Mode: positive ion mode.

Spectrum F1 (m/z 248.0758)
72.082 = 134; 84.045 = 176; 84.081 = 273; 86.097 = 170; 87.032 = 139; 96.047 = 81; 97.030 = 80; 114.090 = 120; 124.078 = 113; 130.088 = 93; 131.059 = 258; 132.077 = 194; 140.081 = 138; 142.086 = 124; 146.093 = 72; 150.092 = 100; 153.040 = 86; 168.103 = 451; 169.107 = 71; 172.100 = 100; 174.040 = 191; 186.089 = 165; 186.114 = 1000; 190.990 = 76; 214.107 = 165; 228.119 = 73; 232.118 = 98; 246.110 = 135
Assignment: Tentative composition C8H11N5NaO3+. Some main peaks are unassigned, so the spectrum may be mixed. Elutes at 0.3 min.

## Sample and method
Sample origin: Homo sapiens
Acquired on: maXis
Preparation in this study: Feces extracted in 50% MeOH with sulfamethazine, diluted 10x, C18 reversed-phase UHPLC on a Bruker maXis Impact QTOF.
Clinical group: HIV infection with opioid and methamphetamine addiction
Extract: 50% methanol
Material: feces
Method: C18 RP-UHPLC, Bruker maXis Impact
Treatment: no buffer
Project: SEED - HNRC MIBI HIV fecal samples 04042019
